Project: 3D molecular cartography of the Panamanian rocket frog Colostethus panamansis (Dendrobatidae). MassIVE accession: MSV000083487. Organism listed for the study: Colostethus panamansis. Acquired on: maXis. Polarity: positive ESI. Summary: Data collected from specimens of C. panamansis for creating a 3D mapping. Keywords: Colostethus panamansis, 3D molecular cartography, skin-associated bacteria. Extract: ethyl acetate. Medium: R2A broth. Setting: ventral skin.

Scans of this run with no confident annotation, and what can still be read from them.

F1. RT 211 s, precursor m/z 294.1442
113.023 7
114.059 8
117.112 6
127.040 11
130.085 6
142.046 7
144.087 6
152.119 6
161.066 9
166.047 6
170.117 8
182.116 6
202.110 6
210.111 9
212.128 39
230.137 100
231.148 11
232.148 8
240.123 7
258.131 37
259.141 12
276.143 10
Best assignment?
Best ion formula, uncertain: C14H20N3O4+. The call may need more than this one scan.

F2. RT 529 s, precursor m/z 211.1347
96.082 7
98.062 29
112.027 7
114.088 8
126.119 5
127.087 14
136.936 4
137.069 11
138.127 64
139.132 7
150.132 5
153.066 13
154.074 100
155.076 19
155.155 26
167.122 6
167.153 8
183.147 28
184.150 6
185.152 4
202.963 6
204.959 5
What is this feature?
No confident formula. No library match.

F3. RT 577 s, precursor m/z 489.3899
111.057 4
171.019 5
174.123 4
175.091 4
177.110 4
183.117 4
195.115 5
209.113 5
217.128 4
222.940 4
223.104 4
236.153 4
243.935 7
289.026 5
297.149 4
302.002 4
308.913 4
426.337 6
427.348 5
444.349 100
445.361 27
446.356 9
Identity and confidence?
Ranked ion formulas (unconfirmed): C26H53N2O6+, score 0.09. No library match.

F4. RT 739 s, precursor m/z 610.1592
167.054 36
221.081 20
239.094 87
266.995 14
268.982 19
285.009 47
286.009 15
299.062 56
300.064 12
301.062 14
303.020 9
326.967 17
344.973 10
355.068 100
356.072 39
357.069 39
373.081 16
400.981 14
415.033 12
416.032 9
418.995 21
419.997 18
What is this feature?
Likely siloxane background ion.

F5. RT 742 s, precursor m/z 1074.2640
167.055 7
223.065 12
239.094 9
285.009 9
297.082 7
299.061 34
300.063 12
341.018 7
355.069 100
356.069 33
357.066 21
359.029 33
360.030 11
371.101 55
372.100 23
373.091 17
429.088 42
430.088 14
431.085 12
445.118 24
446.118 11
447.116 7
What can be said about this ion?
Likely siloxane background ion.

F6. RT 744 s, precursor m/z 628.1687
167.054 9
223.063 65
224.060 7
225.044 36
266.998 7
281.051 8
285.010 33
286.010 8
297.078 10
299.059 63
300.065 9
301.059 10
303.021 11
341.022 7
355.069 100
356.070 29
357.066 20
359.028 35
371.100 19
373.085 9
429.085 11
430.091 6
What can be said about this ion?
Likely siloxane background ion.

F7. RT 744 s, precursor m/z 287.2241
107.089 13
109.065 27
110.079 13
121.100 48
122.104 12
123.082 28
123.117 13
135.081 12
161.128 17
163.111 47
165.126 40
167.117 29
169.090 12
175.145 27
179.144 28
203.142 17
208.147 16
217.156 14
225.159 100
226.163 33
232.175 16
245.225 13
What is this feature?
No confident formula. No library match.

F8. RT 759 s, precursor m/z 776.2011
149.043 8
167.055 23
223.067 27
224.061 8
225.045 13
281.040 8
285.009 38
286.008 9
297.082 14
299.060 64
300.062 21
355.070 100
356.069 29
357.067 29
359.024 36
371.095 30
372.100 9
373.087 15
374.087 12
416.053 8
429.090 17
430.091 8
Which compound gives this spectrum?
Likely siloxane background ion.

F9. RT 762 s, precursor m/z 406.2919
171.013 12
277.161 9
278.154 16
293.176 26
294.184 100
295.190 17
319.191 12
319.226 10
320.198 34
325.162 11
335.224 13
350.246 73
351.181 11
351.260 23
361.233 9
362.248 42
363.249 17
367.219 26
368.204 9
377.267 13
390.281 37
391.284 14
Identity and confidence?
Ranked ion formulas (unconfirmed): C24H40NO4+, score 0.13. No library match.

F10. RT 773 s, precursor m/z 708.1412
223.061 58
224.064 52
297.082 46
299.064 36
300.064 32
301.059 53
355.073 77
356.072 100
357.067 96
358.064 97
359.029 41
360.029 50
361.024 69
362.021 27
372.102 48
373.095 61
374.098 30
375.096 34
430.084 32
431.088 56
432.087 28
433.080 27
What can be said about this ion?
Ranked ion formulas (unconfirmed): C30H30NO19+, score 0.09. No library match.

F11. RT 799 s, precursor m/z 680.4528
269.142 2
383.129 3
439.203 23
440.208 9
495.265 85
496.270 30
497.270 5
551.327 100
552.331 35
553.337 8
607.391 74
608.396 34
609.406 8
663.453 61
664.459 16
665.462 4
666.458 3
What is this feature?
Ranked ion formulas (unconfirmed): C41H62NO7+, score 0.15. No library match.

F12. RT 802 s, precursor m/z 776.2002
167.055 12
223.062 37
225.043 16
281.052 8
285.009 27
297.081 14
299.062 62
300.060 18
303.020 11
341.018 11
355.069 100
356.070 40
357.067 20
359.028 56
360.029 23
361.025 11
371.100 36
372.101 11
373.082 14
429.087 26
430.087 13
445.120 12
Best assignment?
Likely siloxane background ion.

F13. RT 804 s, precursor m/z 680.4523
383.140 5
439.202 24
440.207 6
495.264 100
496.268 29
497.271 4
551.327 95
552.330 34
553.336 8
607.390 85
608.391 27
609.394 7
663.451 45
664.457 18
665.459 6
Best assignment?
Ranked ion formulas (unconfirmed): C41H62NO7+, score 0.09. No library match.

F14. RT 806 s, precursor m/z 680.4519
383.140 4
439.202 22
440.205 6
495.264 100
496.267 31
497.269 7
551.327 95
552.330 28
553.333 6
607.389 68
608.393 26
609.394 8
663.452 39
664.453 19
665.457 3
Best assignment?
Ranked ion formulas (unconfirmed): C34H67NO10P+, score 0.21; C41H62NO7+, score 0.08. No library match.

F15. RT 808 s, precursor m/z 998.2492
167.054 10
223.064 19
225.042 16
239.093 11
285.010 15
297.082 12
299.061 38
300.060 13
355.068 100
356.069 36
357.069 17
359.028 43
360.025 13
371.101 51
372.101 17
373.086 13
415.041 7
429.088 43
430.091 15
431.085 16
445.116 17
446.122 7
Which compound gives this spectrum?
Likely siloxane background ion.

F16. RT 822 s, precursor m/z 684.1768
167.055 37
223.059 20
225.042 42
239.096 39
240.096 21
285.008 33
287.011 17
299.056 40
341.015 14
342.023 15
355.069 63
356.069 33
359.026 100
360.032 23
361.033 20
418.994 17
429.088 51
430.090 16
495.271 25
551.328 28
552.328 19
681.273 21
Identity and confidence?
Likely siloxane background ion. This scan alone may not settle the call.

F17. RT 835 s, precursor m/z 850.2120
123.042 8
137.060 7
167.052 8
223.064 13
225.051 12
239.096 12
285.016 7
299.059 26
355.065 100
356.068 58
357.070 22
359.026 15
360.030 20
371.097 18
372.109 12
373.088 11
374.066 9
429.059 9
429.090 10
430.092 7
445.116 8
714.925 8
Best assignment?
Likely siloxane background ion. This scan alone may not settle the call.

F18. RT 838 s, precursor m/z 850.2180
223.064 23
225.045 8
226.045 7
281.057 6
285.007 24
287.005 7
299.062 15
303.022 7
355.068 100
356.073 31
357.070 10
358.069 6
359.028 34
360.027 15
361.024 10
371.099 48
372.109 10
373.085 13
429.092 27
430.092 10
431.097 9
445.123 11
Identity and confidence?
Likely siloxane background ion.

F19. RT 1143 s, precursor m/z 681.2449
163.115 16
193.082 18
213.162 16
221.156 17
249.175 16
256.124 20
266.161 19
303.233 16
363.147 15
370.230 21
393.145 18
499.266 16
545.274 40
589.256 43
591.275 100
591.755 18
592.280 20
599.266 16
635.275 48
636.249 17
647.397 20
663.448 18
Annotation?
No confident formula. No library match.

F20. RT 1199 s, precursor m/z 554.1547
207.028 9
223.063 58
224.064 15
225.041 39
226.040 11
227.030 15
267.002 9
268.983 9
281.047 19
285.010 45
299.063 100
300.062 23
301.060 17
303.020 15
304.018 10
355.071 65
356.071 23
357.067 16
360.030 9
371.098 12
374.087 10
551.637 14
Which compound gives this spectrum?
Likely siloxane background ion.

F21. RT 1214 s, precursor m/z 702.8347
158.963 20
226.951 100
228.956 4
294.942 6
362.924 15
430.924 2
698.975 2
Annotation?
Likely salt cluster ion: C7H9N2O21Na9K+.

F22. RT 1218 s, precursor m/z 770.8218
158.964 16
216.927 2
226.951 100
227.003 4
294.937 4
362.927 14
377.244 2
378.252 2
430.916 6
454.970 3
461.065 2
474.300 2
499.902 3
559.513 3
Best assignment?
Likely salt cluster ion: C8H13O23S2Na10+.

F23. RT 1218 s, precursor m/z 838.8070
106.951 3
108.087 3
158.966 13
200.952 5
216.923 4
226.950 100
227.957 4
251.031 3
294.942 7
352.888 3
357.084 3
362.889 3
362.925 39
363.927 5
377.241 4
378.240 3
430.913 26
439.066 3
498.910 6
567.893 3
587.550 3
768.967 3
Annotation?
Likely salt cluster ion: C9H11N2O25Na11K+.
